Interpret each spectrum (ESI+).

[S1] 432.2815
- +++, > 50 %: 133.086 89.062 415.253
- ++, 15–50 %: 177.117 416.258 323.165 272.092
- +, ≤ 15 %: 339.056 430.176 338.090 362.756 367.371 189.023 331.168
Tentative composition C18H42NO10+. Some main peaks are unassigned, so the spectrum may be mixed. Retention 1.8 min.

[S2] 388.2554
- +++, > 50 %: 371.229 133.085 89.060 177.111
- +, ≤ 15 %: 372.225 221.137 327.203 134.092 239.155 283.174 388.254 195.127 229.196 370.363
[M+NH4]+ of C16H34O9, probably Octaethylene glycol, OCCOCCOCCOCCOCCOCCOCCOCCO. Estimated probability 0.88. Retention 1.8 min.
Fragment ions: 388.254 C16H38NO9+ precursor | 371.229 C16H35O9+ | 283.174 C12H27O7+ from *OCCOCCOCCOCCOCCOCCO | 177.111 C8H17O4+ from *CCOCCOCCOCCO | 133.085 C6H13O3+ from *CCOCCOCCO | 89.060 C4H9O2+ from *CCOCCO
Possible structures for C16H34O9 [M+NH4]+ (probability): 0.88 Octaethylene glycol, OCCOCCOCCOCCOCCOCCOCCOCCO | 0.12 none of these

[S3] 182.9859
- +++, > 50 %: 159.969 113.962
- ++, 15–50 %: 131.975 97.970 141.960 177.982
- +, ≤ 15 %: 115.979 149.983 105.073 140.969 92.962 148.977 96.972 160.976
Reads as inorganic or metal-containing ion. Estimated probability 0.80. Retention 2.0 min.

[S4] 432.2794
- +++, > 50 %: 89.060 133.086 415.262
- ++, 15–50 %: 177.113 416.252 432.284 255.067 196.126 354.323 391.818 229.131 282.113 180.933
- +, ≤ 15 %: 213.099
Tentative composition C18H42NO10+. This ion alone may not settle the call. Some main peaks are unassigned, so the spectrum may be mixed. Retention 1.7 min.

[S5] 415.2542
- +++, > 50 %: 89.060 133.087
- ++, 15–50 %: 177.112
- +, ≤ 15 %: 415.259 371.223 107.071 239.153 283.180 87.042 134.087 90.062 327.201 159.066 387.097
[M+H]+ of C18H38O10, probably Nonaethylene glycol, OCCOCCOCCOCCOCCOCCOCCOCCOCCO. This scan alone may not settle the call. Estimated probability 0.90. Retention 2.2 min.
Fragment ions: 177.112 C8H17O4+ from *CCOCCOCCOCCO | 107.071 C4H11O3+ from *OCCOCCO | 89.060 C4H9O2+ from *CCOCCO
Possible structures for C18H38O10 [M+H]+ (probability): 0.90 Nonaethylene glycol, OCCOCCOCCOCCOCCOCCOCCOCCOCCO | 0.10 none of these

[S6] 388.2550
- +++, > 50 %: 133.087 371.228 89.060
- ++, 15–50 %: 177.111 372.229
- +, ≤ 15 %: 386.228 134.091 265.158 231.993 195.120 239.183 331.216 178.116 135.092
Tentative composition C16H38NO9+. This scan alone may not settle the call. Estimated probability 0.80. Retention 1.8 min.
Fragment ions: 371.228 C16H35O9+ | 177.111 C8H17O4+ | 89.060 C4H9O2+

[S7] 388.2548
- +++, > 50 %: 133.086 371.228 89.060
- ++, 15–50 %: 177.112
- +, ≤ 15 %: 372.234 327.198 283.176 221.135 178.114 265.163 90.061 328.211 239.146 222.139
[M+NH4]+ of C16H34O9, probably Octaethylene glycol, OCCOCCOCCOCCOCCOCCOCCOCCO. Estimated probability 0.90. Retention 2.0 min.
Fragment ions: 371.228 C16H35O9+ | 283.176 C12H27O7+ from *OCCOCCOCCOCCOCCOCCO | 177.112 C8H17O4+ from *CCOCCOCCOCCO | 133.086 C6H13O3+ from *CCOCCOCCO | 89.060 C4H9O2+ from *CCOCCO
Possible structures for C16H34O9 [M+NH4]+ (probability): 0.90 Octaethylene glycol, OCCOCCOCCOCCOCCOCCOCCOCCO | 0.10 none of these

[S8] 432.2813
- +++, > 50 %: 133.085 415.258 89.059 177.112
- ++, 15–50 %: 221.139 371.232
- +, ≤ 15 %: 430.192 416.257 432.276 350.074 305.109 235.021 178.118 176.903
Tentatively Nonaethylene glycol, OCCOCCOCCOCCOCCOCCOCCOCCOCCO (C18H38O10, [M+NH4]+). This ion alone may not settle the call. Estimated probability 0.53. Retention 2.2 min.
Fragment ions: 432.276 C18H42NO10+ precursor | 221.139 C10H21O5+ | 177.112 C8H17O4+ | 133.085 C6H13O3+ | 89.059 C4H9O2+

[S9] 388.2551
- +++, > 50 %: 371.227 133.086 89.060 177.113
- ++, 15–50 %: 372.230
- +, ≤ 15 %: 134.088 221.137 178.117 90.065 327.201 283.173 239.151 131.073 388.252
[M+NH4]+ of C16H34O9, probably Octaethylene glycol, OCCOCCOCCOCCOCCOCCOCCOCCO. Estimated probability 0.89. Retention 2.1 min.
Fragment ions: 371.227 C16H35O9+ | 327.201 C14H31O8+ from *OCCOCCOCCOCCOCCOCCOCCO | 177.113 C8H17O4+ from *CCOCCOCCOCCO | 133.086 C6H13O3+ from *CCOCCOCCO | 89.060 C4H9O2+ from *CCOCCO
Possible structures for C16H34O9 [M+NH4]+ (probability): 0.89 Octaethylene glycol, OCCOCCOCCOCCOCCOCCOCCOCCO | 0.11 none of these

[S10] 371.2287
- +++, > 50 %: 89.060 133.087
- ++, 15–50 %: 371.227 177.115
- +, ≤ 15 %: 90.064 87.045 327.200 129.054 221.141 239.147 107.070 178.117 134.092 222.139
Tentative composition C16H35O9+. This scan alone may not settle the call. Estimated probability 0.80. Retention 1.9 min.
Fragment ions: 371.227 C16H35O9+ precursor | 327.200 C14H31O8+ | 239.147 C10H23O6+ | 129.054 C6H9O3+ | 107.070 C4H11O3+ | 89.060 C4H9O2+

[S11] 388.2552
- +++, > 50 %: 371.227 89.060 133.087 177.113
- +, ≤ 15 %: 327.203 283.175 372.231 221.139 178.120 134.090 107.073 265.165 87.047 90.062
[M+NH4]+ of C16H34O9, probably Octaethylene glycol, OCCOCCOCCOCCOCCOCCOCCOCCO. Estimated probability 0.89. Retention 2.1 min.
Fragment ions: 371.227 C16H35O9+ | 283.175 C12H27O7+ from *OCCOCCOCCOCCOCCOCCO | 177.113 C8H17O4+ from *CCOCCOCCOCCO | 89.060 C4H9O2+ from *CCOCCO
Possible structures for C16H34O9 [M+NH4]+ (probability): 0.89 Octaethylene glycol, OCCOCCOCCOCCOCCOCCOCCOCCO | 0.11 none of these

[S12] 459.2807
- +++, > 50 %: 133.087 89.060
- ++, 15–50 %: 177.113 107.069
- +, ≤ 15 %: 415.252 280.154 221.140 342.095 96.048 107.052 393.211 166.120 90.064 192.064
Ion formula C20H43O11+; adduct and structure open. Retention 2.2 min.

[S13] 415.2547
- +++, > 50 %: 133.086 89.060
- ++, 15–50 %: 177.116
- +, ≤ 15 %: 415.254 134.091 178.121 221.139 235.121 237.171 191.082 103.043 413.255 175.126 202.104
Tentatively Nonaethylene glycol, OCCOCCOCCOCCOCCOCCOCCOCCOCCO (C18H38O10, [M+H]+). This scan alone may not settle the call. Estimated probability 0.56. Retention 2.2 min.
Fragment ions: 415.254 C18H39O10+ precursor | 221.139 C10H21O5+ | 133.086 C6H13O3+ | 89.060 C4H9O2+
Possible structures for C18H38O10 [M+H]+ (probability): 0.56 Nonaethylene glycol, OCCOCCOCCOCCOCCOCCOCCOCCOCCO | 0.44 none of these

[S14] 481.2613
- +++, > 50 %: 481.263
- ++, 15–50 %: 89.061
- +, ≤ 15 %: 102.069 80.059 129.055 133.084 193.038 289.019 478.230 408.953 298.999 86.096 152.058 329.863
By mass alone: 129.055 C6H9O3+, 86.096 C5H12N+. Commonly read as 86.096 (leucine or isoleucine immonium), though other structures fit. No formula scored well. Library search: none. Retention 1.8 min.

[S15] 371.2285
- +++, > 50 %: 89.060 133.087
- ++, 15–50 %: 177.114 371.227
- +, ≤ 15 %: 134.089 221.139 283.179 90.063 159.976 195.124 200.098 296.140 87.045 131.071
Tentative composition C16H35O9+. This scan alone may not settle the call. Retention 1.9 min.

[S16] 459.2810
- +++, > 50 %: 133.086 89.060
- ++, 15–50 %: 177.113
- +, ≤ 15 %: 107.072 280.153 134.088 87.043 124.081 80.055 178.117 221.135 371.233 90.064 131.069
[M+H]+ of C20H42O11, probably decaethylene glycol, OCCOCCOCCOCCOCCOCCOCCOCCOCCOCCO. Class: Organooxygen compounds. This scan alone may not settle the call. Estimated probability 0.74. Retention 2.2 min.
Fragment ions: 133.086 C6H13O3+ from *CCOCCOCCO | 89.060 C4H9O2+ from *CCOCCO
Possible structures for C20H42O11 [M+H]+ (probability): 0.74 decaethylene glycol, OCCOCCOCCOCCOCCOCCOCCOCCOCCOCCO | 0.26 none of these

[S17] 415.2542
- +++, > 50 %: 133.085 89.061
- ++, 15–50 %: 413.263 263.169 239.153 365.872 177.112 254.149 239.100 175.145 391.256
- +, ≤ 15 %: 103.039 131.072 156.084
[M+H]+ of C18H38O10, probably Nonaethylene glycol, OCCOCCOCCOCCOCCOCCOCCOCCOCCO. Retention 1.9 min.

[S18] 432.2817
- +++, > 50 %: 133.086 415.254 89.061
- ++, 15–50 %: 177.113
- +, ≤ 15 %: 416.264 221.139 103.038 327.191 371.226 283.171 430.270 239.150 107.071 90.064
[M+NH4]+ of C18H38O10, probably Nonaethylene glycol, OCCOCCOCCOCCOCCOCCOCCOCCOCCO. Estimated probability 0.84. Retention 2.2 min.
Fragment ions: 415.254 C18H39O10+ | 371.226 C16H35O9+ from *OCCOCCOCCOCCOCCOCCOCCOCCO | 221.139 C10H21O5+ from *CCOCCOCCOCCOCCO | 177.113 C8H17O4+ from *CCOCCOCCOCCO | 133.086 C6H13O3+ from *CCOCCOCCO | 107.071 C4H11O3+ from *OCCOCCO | 103.038 C4H7O3+
Possible structures for C18H38O10 [M+NH4]+ (probability): 0.84 Nonaethylene glycol, OCCOCCOCCOCCOCCOCCOCCOCCOCCO | 0.16 none of these

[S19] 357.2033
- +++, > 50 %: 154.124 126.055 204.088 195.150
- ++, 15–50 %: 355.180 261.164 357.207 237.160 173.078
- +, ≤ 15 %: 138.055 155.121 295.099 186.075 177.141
Neutral losses: C6H10O5 to 195.150, C6H12O6 to 177.141, C8H13NO5 to 154.124. By mass alone: 138.055 C7H8NO2+, 126.055 C6H8NO2+. No formula scored well. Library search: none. Retention 2.2 min.

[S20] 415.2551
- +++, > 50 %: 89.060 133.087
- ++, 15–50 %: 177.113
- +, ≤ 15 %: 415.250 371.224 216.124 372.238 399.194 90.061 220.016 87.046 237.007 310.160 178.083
Tentatively Nonaethylene glycol, OCCOCCOCCOCCOCCOCCOCCOCCOCCO (C18H38O10, [M+H]+). Estimated probability 0.60. Retention 2.2 min.
Fragment ions: 415.250 C18H39O10+ precursor | 133.087 C6H13O3+ | 89.060 C4H9O2+
Possible structures for C18H38O10 [M+H]+ (probability): 0.60 Nonaethylene glycol, OCCOCCOCCOCCOCCOCCOCCOCCOCCO | 0.40 none of these

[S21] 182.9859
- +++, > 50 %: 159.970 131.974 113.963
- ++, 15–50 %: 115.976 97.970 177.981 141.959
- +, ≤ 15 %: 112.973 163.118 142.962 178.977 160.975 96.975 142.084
Reads as inorganic or metal-containing ion. Estimated probability 0.80. Retention 2.0 min.

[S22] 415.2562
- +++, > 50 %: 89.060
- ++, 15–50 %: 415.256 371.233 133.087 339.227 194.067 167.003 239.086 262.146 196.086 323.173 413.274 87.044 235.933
Ion formula C18H39O10+; adduct and structure open. This scan alone may not settle the call. Some main peaks are unassigned, so the spectrum may be mixed. Retention 1.9 min.

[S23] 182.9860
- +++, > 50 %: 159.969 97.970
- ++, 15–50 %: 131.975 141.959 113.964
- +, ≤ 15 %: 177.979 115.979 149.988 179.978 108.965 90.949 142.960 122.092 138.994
Reads as inorganic or metal-containing ion. Estimated probability 0.80. Retention 2.0 min.

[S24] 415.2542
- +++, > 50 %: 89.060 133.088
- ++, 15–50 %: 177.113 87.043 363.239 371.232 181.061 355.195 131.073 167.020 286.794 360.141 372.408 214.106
[M+H]+ of C18H38O10, probably Nonaethylene glycol, OCCOCCOCCOCCOCCOCCOCCOCCOCCO. Retention 1.8 min.

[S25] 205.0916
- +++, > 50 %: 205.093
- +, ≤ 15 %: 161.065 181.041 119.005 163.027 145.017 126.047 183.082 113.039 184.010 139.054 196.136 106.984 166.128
No formula scored well. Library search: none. Retention 2.1 min.

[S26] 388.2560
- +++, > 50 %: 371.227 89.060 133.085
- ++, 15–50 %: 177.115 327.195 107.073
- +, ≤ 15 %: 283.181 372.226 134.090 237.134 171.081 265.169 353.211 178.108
[M+NH4]+ of C16H34O9, probably Octaethylene glycol, OCCOCCOCCOCCOCCOCCOCCOCCO. Estimated probability 0.86. Retention 1.9 min.
Fragment ions: 371.227 C16H35O9+ | 177.115 C11H15NO+• | 171.081 C12H11O+ | 133.085 C6H13O3+ from *CCOCCOCCO | 89.060 C4H9O2+ from *CCOCCO
Possible structures for C16H34O9 [M+NH4]+ (probability): 0.86 Octaethylene glycol, OCCOCCOCCOCCOCCOCCOCCOCCO | 0.14 none of these

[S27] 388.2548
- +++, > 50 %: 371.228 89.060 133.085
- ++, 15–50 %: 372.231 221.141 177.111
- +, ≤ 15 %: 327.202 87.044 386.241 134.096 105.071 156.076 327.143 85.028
[M+NH4]+ of C16H34O9, probably Octaethylene glycol, OCCOCCOCCOCCOCCOCCOCCOCCO. Estimated probability 0.86. Retention 1.9 min.
Fragment ions: 371.228 C16H35O9+ | 327.202 C14H31O8+ from *OCCOCCOCCOCCOCCOCCOCCO | 177.111 C8H17O4+ from *CCOCCOCCOCCO | 133.085 C6H13O3+ from *CCOCCOCCO | 89.060 C4H9O2+ from *CCOCCO | 87.044 C4H7O2+ | 85.028 C4H5O2+
Possible structures for C16H34O9 [M+NH4]+ (probability): 0.86 Octaethylene glycol, OCCOCCOCCOCCOCCOCCOCCOCCO | 0.14 none of these

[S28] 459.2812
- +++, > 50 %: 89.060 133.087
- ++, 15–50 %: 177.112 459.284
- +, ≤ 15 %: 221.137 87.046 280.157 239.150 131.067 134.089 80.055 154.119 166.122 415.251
[M+H]+ of C20H42O11, probably decaethylene glycol, OCCOCCOCCOCCOCCOCCOCCOCCOCCOCCO. This scan alone may not settle the call. Estimated probability 0.74. Retention 2.2 min.
Fragment ions: 459.284 C20H43O11+ precursor | 415.251 C18H39O10+ | 221.137 C10H21O5+ from *CCOCCOCCOCCOCCO | 177.112 C8H17O4+ from *CCOCCOCCOCCO | 133.087 C6H13O3+ from *CCOCCOCCO | 89.060 C4H9O2+ from *CCOCCO
Possible structures for C20H42O11 [M+H]+ (probability): 0.74 decaethylene glycol, OCCOCCOCCOCCOCCOCCOCCOCCOCCOCCO | 0.26 none of these

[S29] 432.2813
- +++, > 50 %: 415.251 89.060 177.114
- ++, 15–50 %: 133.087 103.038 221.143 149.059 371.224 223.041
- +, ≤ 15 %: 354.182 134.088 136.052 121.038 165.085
Tentative composition C18H42NO10+. This spectrum alone may not be enough to confirm it. Estimated probability 0.73. Retention 1.8 min.
Fragment ions: 415.251 C18H39O10+ | 177.114 C11H15NO+• | 149.059 C9H9O2+ | 136.052 C8H8O2+• | 103.038 C4H7O3+ | 89.060 C4H9O2+

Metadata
Source: Homo sapiens
Mass spectrometer: maXis
Sample: method: maXis QTOF LC-MS
Study: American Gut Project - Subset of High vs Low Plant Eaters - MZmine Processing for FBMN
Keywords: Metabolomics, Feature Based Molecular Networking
